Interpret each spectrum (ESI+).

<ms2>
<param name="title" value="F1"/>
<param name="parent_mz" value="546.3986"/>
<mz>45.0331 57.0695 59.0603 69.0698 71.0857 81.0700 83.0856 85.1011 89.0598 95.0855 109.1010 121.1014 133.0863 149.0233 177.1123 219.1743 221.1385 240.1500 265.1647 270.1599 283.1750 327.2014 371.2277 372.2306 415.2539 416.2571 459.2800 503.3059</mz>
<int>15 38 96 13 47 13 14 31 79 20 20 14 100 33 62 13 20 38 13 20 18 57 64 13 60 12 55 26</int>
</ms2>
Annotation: By mass alone: 121.1014 C9H13+, 109.1010 C8H13+, 95.0855 C7H11+, 89.0598 C4H9O2+, 85.1011 C6H13+, 83.0856 C6H11+, 81.0700 C6H9+, 71.0857 C5H11+, 69.0698 C5H9+, 59.0603 C2H7N2+, 57.0695 C4H9+, 45.0331 C2H5O+. Often a marker: 89.0598 (polyethylene glycol unit); isomers are possible. Observed at 14.3 min.

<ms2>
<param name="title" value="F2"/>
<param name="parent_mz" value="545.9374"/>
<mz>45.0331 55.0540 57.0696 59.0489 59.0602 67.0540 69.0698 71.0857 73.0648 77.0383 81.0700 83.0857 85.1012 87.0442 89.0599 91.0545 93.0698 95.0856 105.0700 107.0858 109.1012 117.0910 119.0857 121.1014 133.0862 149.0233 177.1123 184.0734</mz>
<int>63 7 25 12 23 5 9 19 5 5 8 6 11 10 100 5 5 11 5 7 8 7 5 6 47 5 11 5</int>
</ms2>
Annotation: By mass alone: 121.1014 C9H13+, 119.0857 C9H11+, 117.0910 C6H13O2+, 109.1012 C8H13+, 107.0858 C8H11+, 105.0700 C8H9+, 95.0856 C7H11+, 93.0698 C7H9+, 89.0599 C4H9O2+, 87.0442 C4H7O2+, 85.1012 C6H13+, 83.0857 C6H11+, 81.0700 C6H9+, 73.0648 C4H9O+, 71.0857 C5H11+, 69.0698 C5H9+, 67.0540 C5H7+, 59.0602 C2H7N2+, 59.0489 C3H7O+, 57.0696 C4H9+, 55.0540 C4H7+, 45.0331 C2H5O+. Often a marker: 89.0599 (polyethylene glycol unit); isomers are possible. Observed at 14.3 min.

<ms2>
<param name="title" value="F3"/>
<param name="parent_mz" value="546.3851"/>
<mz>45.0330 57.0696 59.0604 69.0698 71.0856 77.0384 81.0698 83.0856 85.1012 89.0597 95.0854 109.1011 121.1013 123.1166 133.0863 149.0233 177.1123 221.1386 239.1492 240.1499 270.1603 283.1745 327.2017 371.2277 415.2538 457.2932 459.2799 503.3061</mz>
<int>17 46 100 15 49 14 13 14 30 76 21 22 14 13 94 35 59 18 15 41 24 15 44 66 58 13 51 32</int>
<annotation>"C2H5O+" "C4H9+" "" "C5H9+" "C5H11+" "C6H5+" "C6H9+" "C6H11+" "C6H13+" "C4H9O2+" "C7H11+" "C8H13+" "C9H13+" "C9H15+" "" "C8H5O3+" "C8H17O4+" "C10H21O5+" "C10H23O6+" "" "" "C12H27O7+" "C14H31O8+" "C16H35O9+ loss of C9H21NO2" "C18H39O10+ loss of C7H17NO" "" "C20H43O11+ loss of C5H13N" ""</annotation>
</ms2>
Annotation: Ion C25H56NO11+, likely [M+NH4]+ of C25H52O11; structure open. Observed at 14.3 min.
Candidates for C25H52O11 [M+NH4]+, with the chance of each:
CCCCCOCCOCCOCCOCCOCCOCCOCCOCCOCCOCCO 0.08
CCC(C)COCCOCCOCCOCCOCCOCCOCCOCCOCCOCCO 0.06
other 0.86

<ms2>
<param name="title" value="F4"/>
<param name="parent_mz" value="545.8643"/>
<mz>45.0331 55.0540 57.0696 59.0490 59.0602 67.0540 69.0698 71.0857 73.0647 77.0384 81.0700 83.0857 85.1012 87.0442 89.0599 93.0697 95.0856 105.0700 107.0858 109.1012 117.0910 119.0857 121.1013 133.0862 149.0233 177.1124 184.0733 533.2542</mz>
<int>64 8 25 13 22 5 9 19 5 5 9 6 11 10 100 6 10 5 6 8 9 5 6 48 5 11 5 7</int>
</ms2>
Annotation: By mass alone: 121.1013 C9H13+, 119.0857 C9H11+, 117.0910 C6H13O2+, 109.1012 C8H13+, 107.0858 C8H11+, 95.0856 C7H11+, 93.0697 C7H9+, 89.0599 C4H9O2+, 87.0442 C4H7O2+, 85.1012 C6H13+, 83.0857 C6H11+, 81.0700 C6H9+, 73.0647 C4H9O+, 71.0857 C5H11+, 69.0698 C5H9+, 59.0602 C2H7N2+, 59.0490 C3H7O+, 57.0696 C4H9+, 55.0540 C4H7+, 45.0331 C2H5O+. Often a marker: 89.0599 (polyethylene glycol unit); isomers are possible. Observed at 14.3 min.

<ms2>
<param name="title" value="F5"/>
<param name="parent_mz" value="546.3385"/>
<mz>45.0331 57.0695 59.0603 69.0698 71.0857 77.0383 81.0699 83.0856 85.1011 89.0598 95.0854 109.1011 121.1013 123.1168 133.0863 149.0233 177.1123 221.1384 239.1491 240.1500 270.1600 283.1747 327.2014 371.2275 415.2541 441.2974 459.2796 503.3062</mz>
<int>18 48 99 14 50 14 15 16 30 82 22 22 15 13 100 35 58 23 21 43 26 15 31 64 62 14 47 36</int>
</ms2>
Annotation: By mass alone: 123.1168 C9H15+, 121.1013 C9H13+, 109.1011 C8H13+, 95.0854 C7H11+, 89.0598 C4H9O2+, 85.1011 C6H13+, 83.0856 C6H11+, 81.0699 C6H9+, 77.0383 C6H5+, 71.0857 C5H11+, 69.0698 C5H9+, 59.0603 C2H7N2+, 57.0695 C4H9+, 45.0331 C2H5O+. Often a marker: 89.0598 (polyethylene glycol unit); isomers are possible. Observed at 14.3 min.

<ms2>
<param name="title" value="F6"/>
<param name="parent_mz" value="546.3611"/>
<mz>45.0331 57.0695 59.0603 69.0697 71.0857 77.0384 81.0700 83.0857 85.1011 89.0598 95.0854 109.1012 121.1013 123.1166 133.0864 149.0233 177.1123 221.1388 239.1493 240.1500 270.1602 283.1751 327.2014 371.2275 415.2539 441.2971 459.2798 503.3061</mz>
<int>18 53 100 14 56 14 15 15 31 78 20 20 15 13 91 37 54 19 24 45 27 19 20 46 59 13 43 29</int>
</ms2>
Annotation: By mass alone: 123.1166 C9H15+, 121.1013 C9H13+, 109.1012 C8H13+, 95.0854 C7H11+, 89.0598 C4H9O2+, 85.1011 C6H13+, 83.0857 C6H11+, 81.0700 C6H9+, 77.0384 C6H5+, 71.0857 C5H11+, 69.0697 C5H9+, 59.0603 C2H7N2+, 57.0695 C4H9+, 45.0331 C2H5O+. Often a marker: 89.0598 (polyethylene glycol unit); isomers are possible. Observed at 14.3 min.

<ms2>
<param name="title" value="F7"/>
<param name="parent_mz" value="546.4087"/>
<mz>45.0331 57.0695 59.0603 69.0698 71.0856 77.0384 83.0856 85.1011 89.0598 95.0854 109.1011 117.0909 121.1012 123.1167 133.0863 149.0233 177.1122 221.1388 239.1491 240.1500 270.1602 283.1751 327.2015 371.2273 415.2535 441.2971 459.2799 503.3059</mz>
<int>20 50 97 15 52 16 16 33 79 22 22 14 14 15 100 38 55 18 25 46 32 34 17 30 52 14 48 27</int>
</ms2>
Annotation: By mass alone: 123.1167 C9H15+, 121.1012 C9H13+, 117.0909 C6H13O2+, 109.1011 C8H13+, 95.0854 C7H11+, 89.0598 C4H9O2+, 85.1011 C6H13+, 83.0856 C6H11+, 77.0384 C6H5+, 71.0856 C5H11+, 69.0698 C5H9+, 59.0603 C2H7N2+, 57.0695 C4H9+, 45.0331 C2H5O+. Often a marker: 89.0598 (polyethylene glycol unit); isomers are possible. Observed at 14.4 min.

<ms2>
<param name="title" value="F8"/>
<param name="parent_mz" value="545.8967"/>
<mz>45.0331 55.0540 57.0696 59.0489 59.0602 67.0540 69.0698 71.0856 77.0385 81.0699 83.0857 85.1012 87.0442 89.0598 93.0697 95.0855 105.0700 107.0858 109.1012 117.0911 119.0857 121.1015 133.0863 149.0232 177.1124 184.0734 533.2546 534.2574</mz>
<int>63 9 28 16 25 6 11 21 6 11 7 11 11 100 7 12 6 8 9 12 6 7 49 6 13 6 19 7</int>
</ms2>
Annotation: By mass alone: 149.0232 C8H5O3+, 121.1015 C9H13+, 119.0857 C9H11+, 117.0911 C6H13O2+, 109.1012 C8H13+, 107.0858 C8H11+, 105.0700 C8H9+, 95.0855 C7H11+, 93.0697 C7H9+, 89.0598 C4H9O2+, 87.0442 C4H7O2+, 85.1012 C6H13+, 83.0857 C6H11+, 81.0699 C6H9+, 77.0385 C6H5+, 71.0856 C5H11+, 69.0698 C5H9+, 67.0540 C5H7+, 59.0602 C2H7N2+, 59.0489 C3H7O+, 57.0696 C4H9+, 55.0540 C4H7+, 45.0331 C2H5O+. Often a marker: 89.0598 (polyethylene glycol unit); isomers are possible. Observed at 14.4 min.

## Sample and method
Organism listed for the study: Water
Study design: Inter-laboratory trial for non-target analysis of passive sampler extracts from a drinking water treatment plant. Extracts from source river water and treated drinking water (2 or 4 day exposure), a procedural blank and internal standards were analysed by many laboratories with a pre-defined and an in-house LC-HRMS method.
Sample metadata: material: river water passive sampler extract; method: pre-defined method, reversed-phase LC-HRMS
Keywords: Network
